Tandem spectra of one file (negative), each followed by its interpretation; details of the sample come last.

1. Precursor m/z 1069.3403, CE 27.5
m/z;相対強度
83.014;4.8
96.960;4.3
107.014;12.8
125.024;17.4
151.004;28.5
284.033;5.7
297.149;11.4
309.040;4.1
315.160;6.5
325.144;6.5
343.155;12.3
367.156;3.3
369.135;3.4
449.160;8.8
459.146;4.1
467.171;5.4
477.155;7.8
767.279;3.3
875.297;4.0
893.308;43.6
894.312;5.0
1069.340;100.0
Neutral losses: C6H8O6 to 893.308. Low-mass fragments fit 125.024 C6H5O3-, 83.014 C4H3O2-. No confident formula. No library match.

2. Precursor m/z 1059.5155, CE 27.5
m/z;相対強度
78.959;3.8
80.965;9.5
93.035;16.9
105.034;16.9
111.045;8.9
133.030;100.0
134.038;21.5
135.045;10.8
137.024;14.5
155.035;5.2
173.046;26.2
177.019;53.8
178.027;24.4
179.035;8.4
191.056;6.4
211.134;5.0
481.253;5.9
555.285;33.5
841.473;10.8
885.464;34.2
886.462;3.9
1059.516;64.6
Low-mass fragments fit 155.035 C7H7O4-, 137.024 C7H5O3-, 111.045 C6H7O2-, 105.034 C7H5O-, 93.035 C6H5O-. Often a marker: 93.035 (phenolate); isomers are possible. No confident formula. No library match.

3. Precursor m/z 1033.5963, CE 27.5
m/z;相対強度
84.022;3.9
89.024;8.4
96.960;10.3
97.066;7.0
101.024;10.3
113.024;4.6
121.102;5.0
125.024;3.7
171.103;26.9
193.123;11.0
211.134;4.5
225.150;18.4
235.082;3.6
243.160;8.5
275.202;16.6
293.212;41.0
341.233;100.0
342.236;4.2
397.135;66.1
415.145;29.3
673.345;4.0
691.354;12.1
Low-mass fragments fit 101.024 C4H5O3-, 97.066 C6H9O-, 89.024 C3H5O3-. No confident formula. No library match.

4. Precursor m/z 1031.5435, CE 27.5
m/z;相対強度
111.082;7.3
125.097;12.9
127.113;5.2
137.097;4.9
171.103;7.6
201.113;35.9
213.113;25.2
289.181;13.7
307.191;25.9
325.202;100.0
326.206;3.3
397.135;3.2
Low-mass fragments fit 171.103 C9H15O3-, 127.113 C8H15O-, 125.097 C8H13O-, 111.082 C7H11O-. No confident formula. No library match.

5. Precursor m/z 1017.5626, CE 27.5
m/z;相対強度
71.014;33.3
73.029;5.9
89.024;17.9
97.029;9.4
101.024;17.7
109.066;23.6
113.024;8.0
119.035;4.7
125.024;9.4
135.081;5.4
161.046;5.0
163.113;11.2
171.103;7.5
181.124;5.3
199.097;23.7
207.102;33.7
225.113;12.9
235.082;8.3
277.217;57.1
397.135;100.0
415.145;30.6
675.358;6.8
Low-mass fragments fit 163.113 C11H15O-, 125.024 C6H5O3-, 113.024 C5H5O3-, 109.066 C7H9O-, 101.024 C4H5O3-, 97.029 C5H5O2-, 89.024 C3H5O3-, 73.029 C3H5O2-, 71.014 C3H3O2-. Often a marker: 89.024 (lactate); isomers are possible. No confident formula. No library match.

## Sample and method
Source given for the study: Broussonetia papyrifera
Mass spectrometer: Q Exactive
Title: Reference metabolome of Broussonetia papyrifera, several tissues, redundant spectra removed
